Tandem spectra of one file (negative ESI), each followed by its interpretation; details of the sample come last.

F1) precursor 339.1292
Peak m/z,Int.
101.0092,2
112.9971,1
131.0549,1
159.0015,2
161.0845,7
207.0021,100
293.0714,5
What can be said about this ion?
Composition C13H23O10-; not identified further. A better scan would help confirm this. Some main peaks are unassigned, so the spectrum may be mixed. RT = 25.9 min Energy setting: 35.

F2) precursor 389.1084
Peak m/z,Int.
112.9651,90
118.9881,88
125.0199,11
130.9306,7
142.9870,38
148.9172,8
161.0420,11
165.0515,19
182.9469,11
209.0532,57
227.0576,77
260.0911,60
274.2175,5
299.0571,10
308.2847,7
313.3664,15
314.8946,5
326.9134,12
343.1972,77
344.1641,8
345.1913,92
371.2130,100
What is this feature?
Ion formula probably C16H21O11-. Some main peaks are unassigned, so the spectrum may be mixed. RT = 25.9 min Energy setting: 35.

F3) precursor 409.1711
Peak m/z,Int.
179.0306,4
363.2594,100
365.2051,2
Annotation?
Composition C17H29O11-; not identified further. A better scan would help confirm this. Some main peaks are unassigned, so the spectrum may be mixed. RT = 25.9 min Energy setting: 35.

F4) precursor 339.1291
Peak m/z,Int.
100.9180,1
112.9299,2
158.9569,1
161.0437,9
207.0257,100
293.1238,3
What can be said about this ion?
Ion formula probably C13H23O10-. A better scan would help confirm this. Some main peaks are unassigned, so the spectrum may be mixed. RT = 25.9 min Energy setting: 35.

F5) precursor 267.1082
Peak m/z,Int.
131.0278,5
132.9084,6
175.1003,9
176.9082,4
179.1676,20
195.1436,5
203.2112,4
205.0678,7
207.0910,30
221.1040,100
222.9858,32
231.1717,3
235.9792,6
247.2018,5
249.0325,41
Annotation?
Ion formula probably C10H19O8-. Some main peaks are unassigned, so the spectrum may be mixed. RT = 25.9 min Energy setting: 35.

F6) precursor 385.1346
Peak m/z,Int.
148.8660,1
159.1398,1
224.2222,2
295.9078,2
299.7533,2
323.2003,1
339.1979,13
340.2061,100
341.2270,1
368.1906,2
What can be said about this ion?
Ion formula probably C14H25O12-. This ion alone may not settle the call. Some main peaks are unassigned, so the spectrum may be mixed. RT = 26.0 min Energy setting: 35.

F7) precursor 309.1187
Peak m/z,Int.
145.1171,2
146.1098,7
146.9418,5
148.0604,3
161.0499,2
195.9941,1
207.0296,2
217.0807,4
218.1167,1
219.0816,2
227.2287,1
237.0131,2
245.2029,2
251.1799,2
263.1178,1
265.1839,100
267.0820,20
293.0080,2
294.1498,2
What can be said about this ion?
Ion formula probably C12H21O9-. A better scan would help confirm this. Some main peaks are unassigned, so the spectrum may be mixed. RT = 26.0 min Energy setting: 35.

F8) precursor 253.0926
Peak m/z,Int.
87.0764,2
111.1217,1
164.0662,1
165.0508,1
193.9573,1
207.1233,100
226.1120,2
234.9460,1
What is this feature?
Ion formula probably C9H17O8-. Some main peaks are unassigned, so the spectrum may be mixed. RT = 26.0 min Energy setting: 35.

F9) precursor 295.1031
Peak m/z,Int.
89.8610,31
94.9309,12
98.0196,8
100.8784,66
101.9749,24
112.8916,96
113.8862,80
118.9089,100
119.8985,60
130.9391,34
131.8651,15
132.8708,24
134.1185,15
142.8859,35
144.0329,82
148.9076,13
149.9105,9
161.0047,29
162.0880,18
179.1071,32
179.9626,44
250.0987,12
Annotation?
Composition C11H19O9-; not identified further. A better scan would help confirm this. Some main peaks are unassigned, so the spectrum may be mixed. RT = 26.1 min Energy setting: 35.

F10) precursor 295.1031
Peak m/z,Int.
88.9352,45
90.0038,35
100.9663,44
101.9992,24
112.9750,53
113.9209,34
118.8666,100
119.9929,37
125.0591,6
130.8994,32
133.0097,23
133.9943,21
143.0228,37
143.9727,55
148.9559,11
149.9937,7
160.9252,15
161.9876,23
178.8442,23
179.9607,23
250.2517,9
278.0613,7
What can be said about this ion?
Composition C11H19O9-; not identified further. A better scan would help confirm this. Some main peaks are unassigned, so the spectrum may be mixed. RT = 26.1 min Energy setting: 35.

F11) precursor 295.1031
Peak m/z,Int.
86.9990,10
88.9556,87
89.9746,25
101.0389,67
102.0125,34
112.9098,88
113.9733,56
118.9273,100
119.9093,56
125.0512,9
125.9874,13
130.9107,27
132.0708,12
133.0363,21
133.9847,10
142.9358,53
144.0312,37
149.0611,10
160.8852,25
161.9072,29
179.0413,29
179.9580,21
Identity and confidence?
Composition C11H19O9-; not identified further. A better scan would help confirm this. Some main peaks are unassigned, so the spectrum may be mixed. RT = 26.1 min Energy setting: 35.

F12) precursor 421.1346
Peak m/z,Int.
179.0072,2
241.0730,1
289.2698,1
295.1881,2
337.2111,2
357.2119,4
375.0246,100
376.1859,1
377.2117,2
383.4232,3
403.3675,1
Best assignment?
Ion formula probably C17H25O12-. A better scan would help confirm this. Some main peaks are unassigned, so the spectrum may be mixed. RT = 26.2 min Energy setting: 35.

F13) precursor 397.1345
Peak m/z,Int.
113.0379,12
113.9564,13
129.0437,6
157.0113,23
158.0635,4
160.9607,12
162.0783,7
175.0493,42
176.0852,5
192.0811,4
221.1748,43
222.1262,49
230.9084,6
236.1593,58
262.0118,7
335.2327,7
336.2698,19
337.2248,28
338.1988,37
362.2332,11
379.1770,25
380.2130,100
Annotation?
Composition C15H25O12-; not identified further. A better scan would help confirm this. Some main peaks are unassigned, so the spectrum may be mixed. RT = 26.2 min Energy setting: 35.

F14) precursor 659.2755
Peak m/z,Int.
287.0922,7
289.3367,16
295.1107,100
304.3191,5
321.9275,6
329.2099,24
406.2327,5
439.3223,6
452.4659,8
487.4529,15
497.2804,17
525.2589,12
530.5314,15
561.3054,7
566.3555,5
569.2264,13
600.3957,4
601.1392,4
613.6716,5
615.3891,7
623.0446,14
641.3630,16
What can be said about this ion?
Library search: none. Candidate ion formulas, none certain: C31H49O11P2- 0.60. The first would be C31H50O11P2 as [M-H]-. Assuming C31H49O11P2-: assigned ions: 569.2264 C24H43O11P2-, 439.3223 C29H43O3-, 329.2099 C14H34O6P-, 295.1107 C15H20O4P-, 287.0922 C16H15O5-. RT = 26.2 min Energy setting: 35.

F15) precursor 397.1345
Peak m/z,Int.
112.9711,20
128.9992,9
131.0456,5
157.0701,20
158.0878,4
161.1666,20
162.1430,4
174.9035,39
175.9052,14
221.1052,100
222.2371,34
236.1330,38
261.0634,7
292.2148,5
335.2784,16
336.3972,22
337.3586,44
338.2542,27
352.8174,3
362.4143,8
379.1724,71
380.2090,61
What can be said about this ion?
Composition C15H25O12-; not identified further. A better scan would help confirm this. Some main peaks are unassigned, so the spectrum may be mixed. RT = 26.2 min Energy setting: 35.

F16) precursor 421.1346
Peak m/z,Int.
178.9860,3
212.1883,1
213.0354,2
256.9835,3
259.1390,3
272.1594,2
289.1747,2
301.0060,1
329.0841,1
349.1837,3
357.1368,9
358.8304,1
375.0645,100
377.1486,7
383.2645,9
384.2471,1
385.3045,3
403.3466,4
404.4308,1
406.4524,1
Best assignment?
Ion formula probably C17H25O12-. A better scan would help confirm this. Some main peaks are unassigned, so the spectrum may be mixed. RT = 26.2 min Energy setting: 35.

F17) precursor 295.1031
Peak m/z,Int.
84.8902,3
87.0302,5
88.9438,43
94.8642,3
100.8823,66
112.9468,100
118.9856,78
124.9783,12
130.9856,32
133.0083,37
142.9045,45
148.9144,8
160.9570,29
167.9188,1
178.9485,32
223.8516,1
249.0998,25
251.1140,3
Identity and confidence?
Composition C11H19O9-; not identified further. A better scan would help confirm this. Some main peaks are unassigned, so the spectrum may be mixed. RT = 26.2 min Energy setting: 35.

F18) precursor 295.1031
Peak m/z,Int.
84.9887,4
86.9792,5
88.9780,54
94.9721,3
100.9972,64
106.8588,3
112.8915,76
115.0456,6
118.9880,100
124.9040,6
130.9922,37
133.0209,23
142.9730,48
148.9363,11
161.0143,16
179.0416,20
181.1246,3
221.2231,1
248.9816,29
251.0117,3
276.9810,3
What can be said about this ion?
Composition C11H19O9-; not identified further. A better scan would help confirm this. Some main peaks are unassigned, so the spectrum may be mixed. RT = 26.3 min Energy setting: 35.

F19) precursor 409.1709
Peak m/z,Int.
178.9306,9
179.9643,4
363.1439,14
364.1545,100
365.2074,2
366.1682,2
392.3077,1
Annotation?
Composition C17H29O11-; not identified further. A better scan would help confirm this. Some main peaks are unassigned, so the spectrum may be mixed. RT = 26.3 min Energy setting: 35.

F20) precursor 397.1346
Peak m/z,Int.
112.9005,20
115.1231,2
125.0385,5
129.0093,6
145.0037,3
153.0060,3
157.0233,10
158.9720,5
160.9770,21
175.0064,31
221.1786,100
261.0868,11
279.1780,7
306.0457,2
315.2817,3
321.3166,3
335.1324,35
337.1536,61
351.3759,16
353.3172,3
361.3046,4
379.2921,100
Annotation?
Ion formula probably C15H25O12-. A better scan would help confirm this. Some main peaks are unassigned, so the spectrum may be mixed. RT = 26.3 min Energy setting: 35.

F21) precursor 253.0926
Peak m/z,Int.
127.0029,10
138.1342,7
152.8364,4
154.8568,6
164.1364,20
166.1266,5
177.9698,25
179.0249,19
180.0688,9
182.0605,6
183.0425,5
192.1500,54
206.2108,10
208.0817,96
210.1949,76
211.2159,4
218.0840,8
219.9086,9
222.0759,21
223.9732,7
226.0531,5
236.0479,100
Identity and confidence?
Ion formula probably C9H17O8-. A better scan would help confirm this. Some main peaks are unassigned, so the spectrum may be mixed. RT = 26.4 min Energy setting: 35.

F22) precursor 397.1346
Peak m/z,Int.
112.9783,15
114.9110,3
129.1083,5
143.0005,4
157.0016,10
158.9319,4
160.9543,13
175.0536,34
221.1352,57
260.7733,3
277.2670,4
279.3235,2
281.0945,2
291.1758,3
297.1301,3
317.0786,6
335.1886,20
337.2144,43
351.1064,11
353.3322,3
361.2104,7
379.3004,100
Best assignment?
Composition C15H25O12-; not identified further. A better scan would help confirm this. Some main peaks are unassigned, so the spectrum may be mixed. RT = 26.4 min Energy setting: 35.

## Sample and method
Listed for the study as a whole: Petroselinum crispum, blank sample
Mass spectrometer: LTQ-FT (Thermo Fisher Scientific)
This injection: cultivar: Paramount; treatment: cultivation shelf grown; organism: Petroselinum crispum; tissue: shoot
Study: LC-MS analysis of parsley
